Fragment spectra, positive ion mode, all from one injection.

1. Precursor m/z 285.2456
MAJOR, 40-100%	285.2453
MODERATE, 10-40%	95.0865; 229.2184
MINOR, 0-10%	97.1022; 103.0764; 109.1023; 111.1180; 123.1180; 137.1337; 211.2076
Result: A weak lead: MG 14:0, C17H34O4, [M+H-H2O]+. RT 1485 s.
Peaks:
- 285.2453 C17H33O3+ precursor
- 229.2184 C14H29O2+ loss of C3H4O
- 211.2076 C14H27O+ loss of C3H6O2
- 137.1337 C10H17+ loss of C7H16O3
- 123.1180 C9H15+ loss of C8H18O3
- 111.1180 C8H15+ loss of C9H18O3
- 109.1023 C8H13+ loss of C9H20O3
- 103.0764 C5H11O2+ loss of C12H22O
- 97.1022 C7H13+ loss of C10H20O3
- 95.0865 C7H11+ loss of C10H22O3

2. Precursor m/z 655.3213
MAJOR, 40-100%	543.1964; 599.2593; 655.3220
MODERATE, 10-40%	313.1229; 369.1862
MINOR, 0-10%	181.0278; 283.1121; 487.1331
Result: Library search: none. Formula candidates: C33H53O9P2+, score 0.23. Losses from the precursor: C4H8 to 599.2593. RT 1347 s.

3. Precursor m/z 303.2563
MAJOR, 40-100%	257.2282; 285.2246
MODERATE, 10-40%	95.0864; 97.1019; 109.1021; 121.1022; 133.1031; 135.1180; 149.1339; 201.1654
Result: Tentative composition C17H35O4+. Another ion of the same compound would help confirm this. RT 1489 s.
Peaks:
- 201.1654 C15H21+ loss of C2H14O4
- 149.1339 C11H17+ loss of C6H18O4
- 135.1180 C10H15+ loss of C7H20O4
- 133.1031 C10H13+ loss of C7H22O4
- 121.1022 C9H13+ loss of C8H22O4
- 109.1021 C8H13+ loss of C9H22O4
- 97.1019 C7H13+
- 95.0864 C7H11+

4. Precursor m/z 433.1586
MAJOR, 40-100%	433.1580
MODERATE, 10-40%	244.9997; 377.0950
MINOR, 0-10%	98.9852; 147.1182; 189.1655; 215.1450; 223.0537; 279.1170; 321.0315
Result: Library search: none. Formula candidates: C19H31O7P2+, score 0.15. Losses from the precursor: C4H8 to 377.0950. Low-mass fragments fit 147.1182 C11H15+. RT 1328 s.

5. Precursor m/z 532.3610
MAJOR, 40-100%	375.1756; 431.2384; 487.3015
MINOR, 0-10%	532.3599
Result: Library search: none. Formula candidates: C31H51NO4P+, score 0.73. The first would be C31H50NO4P as [M+H]+. If C31H51NO4P+: assigned ions: 487.3015 C29H44O4P+, 431.2384 C25H36O4P+, 375.1756 C21H28O4P+. Losses from the precursor: C2H7N to 487.3015. RT 1447 s.

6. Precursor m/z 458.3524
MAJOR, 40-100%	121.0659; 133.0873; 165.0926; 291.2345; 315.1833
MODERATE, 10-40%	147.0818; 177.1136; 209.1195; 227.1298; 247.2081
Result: [M+NH4]+ of C25H44O6; a weak lead is CCCCCCC(C)(C)c1ccc(OCCOCCOCCOCCOCCO)cc1 or something close to it. Likely class: Benzene and substituted derivatives. RT 1333 s.
Peaks:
- 315.1833 C16H27O6+ loss of C9H21N
- 247.2081 C17H27O+
- 227.1298 C12H19O4+
- 209.1195 C12H17O3+
- 165.0926 C10H13O2+
- 147.0818 C10H11O+
- 121.0659 C8H9O+
Chance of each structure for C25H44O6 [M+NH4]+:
- CCCCCCC(C)(C)c1ccc(OCCOCCOCCOCCOCCO)cc1 (0.26)
- CCCCCCCCCc1ccc(OCCOCCOCCOCCOCCO)cc1 (0.11)
- CCCCCC(C)(CC)c1ccc(OCCOCCOCCOCCOCCO)cc1 (0.04)
- CCC(C)CCC(CC)c1ccc(OCCOCCOCCOCCOCCO)cc1 (0.04)
- other (0.55)

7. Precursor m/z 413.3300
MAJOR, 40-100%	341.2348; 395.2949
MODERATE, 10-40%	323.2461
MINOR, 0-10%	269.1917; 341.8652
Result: Tentative composition C24H45O5+. This scan alone may not settle the call. RT 1332 s.
Peaks:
- 341.2348 C19H33O5+ loss of C5H12

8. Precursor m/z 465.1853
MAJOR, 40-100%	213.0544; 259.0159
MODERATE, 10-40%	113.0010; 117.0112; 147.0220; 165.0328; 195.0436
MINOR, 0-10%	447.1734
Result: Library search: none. Formula candidates: C20H35O8P2+, score 0.42. RT 1514 s.

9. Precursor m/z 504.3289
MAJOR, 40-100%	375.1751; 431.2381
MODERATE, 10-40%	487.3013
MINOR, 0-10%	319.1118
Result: Tentative composition C29H47NO4P+. RT 1416 s.
Peaks:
- 487.3013 C29H44O4P+ loss of NH3
- 431.2381 C25H36O4P+ loss of C4H11N
- 375.1751 C21H28O4P+ loss of C8H19N
- 319.1118 C17H20O4P+ loss of C12H27N
Chance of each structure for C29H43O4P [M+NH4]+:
- CC(C)(C)c1cc2c(c(C(C)(C)C)c1)OP(=O)(O)Oc1c(cc(C(C)(C)C)cc1C(C)(C)C)C2 (0.47)
- other (0.53)

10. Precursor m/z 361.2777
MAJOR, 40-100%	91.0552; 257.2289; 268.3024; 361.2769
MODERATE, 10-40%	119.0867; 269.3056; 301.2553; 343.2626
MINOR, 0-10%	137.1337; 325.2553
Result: Likely formula C23H36O3 ([M+H]+, ion C23H37O3+). RT 1450 s.
Peaks:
- 361.2769 C23H37O3+ precursor
- 325.2553 C23H33O+ loss of 2 H2O
- 301.2553 C21H33O+ loss of C2H4O2
- 257.2289 C19H29+ loss of C4H8O3
- 137.1337 C10H17+
- 119.0867 C9H11+
- 91.0552 C7H7+

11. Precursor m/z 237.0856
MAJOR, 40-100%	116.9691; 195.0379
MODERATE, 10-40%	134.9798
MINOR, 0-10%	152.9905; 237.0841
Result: Reads as calcium adduct ion (CaC8H21O3S+). RT 1335 s.

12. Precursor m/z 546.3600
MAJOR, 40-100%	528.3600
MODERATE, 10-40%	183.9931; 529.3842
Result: The ion is C28H53NO7P+. This scan alone may not settle the call. Some main peaks are unassigned, so the spectrum may be mixed. RT 1388 s.

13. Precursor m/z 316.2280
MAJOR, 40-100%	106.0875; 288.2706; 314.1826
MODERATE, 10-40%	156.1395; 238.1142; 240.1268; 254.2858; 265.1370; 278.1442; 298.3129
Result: Tentative composition C18H31NNaO2+. Another ion of the same compound would help confirm this. RT 1368 s.

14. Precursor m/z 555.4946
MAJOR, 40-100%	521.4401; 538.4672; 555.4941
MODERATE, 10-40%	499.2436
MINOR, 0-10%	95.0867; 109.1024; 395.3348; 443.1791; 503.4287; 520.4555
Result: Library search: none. Formula candidates: C36H63N2O2+, score 0.80. The first would be C36H62N2O2 as [M+H]+. If C36H63N2O2+: main product ions: 538.4672 C36H60NO2+, 520.4555 C36H58NO+, 395.3348 C28H43O+, 109.1024 C8H13+, 95.0867 C7H11+. Losses from the precursor: NH3 to 538.4672. RT 1521 s.

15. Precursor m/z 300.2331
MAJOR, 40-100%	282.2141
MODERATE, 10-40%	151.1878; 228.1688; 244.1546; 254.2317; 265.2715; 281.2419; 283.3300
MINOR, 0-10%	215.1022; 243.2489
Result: Tentative composition C18H31NNaO+. Another ion of the same compound would help confirm this. RT 1476 s.

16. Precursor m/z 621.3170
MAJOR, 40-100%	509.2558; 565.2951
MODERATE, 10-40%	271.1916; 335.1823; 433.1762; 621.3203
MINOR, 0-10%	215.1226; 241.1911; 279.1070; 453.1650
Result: The ion is C33H51O7P2+. This scan alone may not settle the call. RT 1475 s.

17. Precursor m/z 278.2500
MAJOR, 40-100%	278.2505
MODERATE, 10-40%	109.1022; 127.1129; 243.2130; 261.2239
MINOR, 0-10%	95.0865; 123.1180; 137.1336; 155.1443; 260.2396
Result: A weak lead: FA 18:3 amide, C18H31NO, [M+H]+. RT 1321 s.
Peaks:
- 278.2505 C18H32NO+ precursor
- 261.2239 C18H29O+ loss of NH3
- 260.2396 C18H30N+ loss of H2O
- 243.2130 C18H27+ loss of H2O + NH3
- 155.1443 C10H19O+ loss of C8H13N
- 137.1336 C10H17+ loss of C8H15NO
- 127.1129 C8H15O+ loss of C10H17N
- 123.1180 C9H15+ loss of C9H17NO
- 109.1022 C8H13+ loss of C10H19NO
- 95.0865 C7H11+ loss of C11H21NO

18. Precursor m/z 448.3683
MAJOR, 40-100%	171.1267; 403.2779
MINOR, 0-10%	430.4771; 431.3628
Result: Tentative composition C24H50NO6+. This scan alone may not settle the call. RT 1500 s.

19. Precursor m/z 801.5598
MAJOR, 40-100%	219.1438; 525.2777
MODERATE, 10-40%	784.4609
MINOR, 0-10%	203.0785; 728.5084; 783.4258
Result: Tentative composition C48H73N4O6+. This scan alone may not settle the call. RT 1370 s.

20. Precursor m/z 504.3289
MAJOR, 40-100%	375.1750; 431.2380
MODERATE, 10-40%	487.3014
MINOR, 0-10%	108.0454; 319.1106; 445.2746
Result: Tentative composition C29H47NO4P+. RT 1482 s.
Peaks:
- 487.3014 C29H44O4P+ loss of NH3
- 431.2380 C25H36O4P+ loss of C4H11N
- 375.1750 C21H28O4P+ loss of C8H19N
Chance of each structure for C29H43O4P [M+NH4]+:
- CC(C)(C)c1cc2c(c(C(C)(C)C)c1)OP(=O)(O)Oc1c(cc(C(C)(C)C)cc1C(C)(C)C)C2 (0.47)
- other (0.53)

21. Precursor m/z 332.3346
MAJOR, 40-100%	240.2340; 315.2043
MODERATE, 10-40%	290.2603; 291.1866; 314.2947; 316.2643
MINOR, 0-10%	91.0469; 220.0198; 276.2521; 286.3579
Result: The ion is C23H42N+. This scan alone may not settle the call. RT 1438 s.

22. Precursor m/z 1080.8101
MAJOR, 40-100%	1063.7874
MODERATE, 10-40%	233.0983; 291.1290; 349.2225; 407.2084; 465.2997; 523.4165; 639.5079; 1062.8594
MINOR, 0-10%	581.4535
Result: Tentative composition C54H114NO19+. This scan alone may not settle the call. RT 1400 s.

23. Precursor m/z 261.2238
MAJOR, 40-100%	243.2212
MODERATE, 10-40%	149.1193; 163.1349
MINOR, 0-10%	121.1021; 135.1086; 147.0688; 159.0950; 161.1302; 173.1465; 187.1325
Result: The ion is C18H29O+. This scan alone may not settle the call. Some main peaks are unassigned, so the spectrum may be mixed. RT 1354 s.

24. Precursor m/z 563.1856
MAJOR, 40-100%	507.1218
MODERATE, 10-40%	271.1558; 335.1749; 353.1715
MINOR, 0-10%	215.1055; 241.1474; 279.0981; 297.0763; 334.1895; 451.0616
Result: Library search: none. Formula candidates: C25H31N4O9S+, score 0.13. Losses from the precursor: C4H8 to 507.1218. RT 1362 s.

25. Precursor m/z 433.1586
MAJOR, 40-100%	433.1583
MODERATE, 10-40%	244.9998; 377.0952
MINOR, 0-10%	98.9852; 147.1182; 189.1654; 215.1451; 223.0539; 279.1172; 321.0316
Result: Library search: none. Formula candidates: C19H31O7P2+, score 0.24. Losses from the precursor: C4H8 to 377.0952. Low-mass fragments fit 147.1182 C11H15+. RT 1454 s.

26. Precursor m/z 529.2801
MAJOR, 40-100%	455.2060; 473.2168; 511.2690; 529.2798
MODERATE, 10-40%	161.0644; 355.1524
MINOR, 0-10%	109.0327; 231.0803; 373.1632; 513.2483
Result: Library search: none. Formula candidates: C27H46O6PS+, score 0.15. Losses from the precursor: H2O to 511.2690, C4H8 to 473.2168. RT 1504 s.

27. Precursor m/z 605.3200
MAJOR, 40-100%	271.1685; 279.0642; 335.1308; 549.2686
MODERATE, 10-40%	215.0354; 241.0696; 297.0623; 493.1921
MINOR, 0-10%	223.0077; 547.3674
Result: The ion is C33H51O6P2+. This scan alone may not settle the call. RT 1452 s.

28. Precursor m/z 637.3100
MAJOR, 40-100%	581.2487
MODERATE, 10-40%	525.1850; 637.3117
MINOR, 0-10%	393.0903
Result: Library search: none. Formula candidates: C27H50NaO15+, score 0.38; C29H49O15+, score 0.35; C33H49O10S+, score 0.25. Losses from the precursor: C4H8 to 581.2487. RT 1505 s.

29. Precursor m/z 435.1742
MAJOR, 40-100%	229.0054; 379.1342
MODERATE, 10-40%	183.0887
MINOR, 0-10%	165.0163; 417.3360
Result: Likely formula C19H32O7P2 ([M+H]+, ion C19H33O7P2+). This scan alone may not settle the call. RT 1469 s.
Peaks:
- 229.0054 C5H11O6P2+
Chance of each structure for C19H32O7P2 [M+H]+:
- CC(C)(C)c1ccc(OP2OCC(CO)(COP(O)O)CO2)c(C(C)(C)C)c1 (in silico) (0.13)
- other (0.87)

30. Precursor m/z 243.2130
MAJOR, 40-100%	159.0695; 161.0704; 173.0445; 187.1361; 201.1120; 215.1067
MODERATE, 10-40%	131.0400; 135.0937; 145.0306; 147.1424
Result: Tentative composition C18H27+. Another ion of the same compound would help confirm this. Some main peaks are unassigned, so the spectrum may be mixed. RT 1357 s.

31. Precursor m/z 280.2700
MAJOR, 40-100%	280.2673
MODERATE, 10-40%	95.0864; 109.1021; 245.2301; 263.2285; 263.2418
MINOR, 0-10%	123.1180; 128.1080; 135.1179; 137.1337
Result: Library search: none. No formula scored well. RT 1366 s.

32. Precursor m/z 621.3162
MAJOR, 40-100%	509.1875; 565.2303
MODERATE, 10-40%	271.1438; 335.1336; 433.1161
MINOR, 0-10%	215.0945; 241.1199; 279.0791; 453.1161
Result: The ion is C33H51O7P2+. This scan alone may not settle the call. Some main peaks are unassigned, so the spectrum may be mixed. RT 1344 s.

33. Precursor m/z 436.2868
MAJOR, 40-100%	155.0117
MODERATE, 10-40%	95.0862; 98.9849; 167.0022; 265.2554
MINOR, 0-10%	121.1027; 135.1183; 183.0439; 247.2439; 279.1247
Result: Tentative composition C21H43NO6P+. RT 1417 s.
Peaks:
- 265.2554 C18H33O+ loss of C3H10NO5P
- 247.2439 C18H31+ loss of C3H12NO6P
- 183.0439 C5H12O5P+
- 155.0117 C3H8O5P+
- 135.1183 C10H15+
- 121.1027 C9H13+
- 98.9849 H4O4P+
- 95.0862 C7H11+

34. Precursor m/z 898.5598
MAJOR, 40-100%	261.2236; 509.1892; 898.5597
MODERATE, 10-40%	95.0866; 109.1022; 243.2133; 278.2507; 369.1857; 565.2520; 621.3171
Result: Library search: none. No formula scored well. Low-mass fragments fit 109.1022 C8H13+, 95.0866 C7H11+. RT 1519 s.

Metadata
Source: Mus musculus
Instrument: LTQ Orbitrap Velos
Study design: Lipidomics of mouse dendritic cells infected with wild-type West Nile virus (NY strain), compared with mock-inoculated and untreated cells. Cells were sampled over a time course from 0 to 24 hours with two biological replicates per condition.
Preparation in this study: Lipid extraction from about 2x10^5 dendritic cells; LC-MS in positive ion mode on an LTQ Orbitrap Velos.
This injection: time: 12 h; treatment: mock inoculum; material: dendritic cells; method: lipidomics, positive mode, LTQ Orbitrap Velos
Data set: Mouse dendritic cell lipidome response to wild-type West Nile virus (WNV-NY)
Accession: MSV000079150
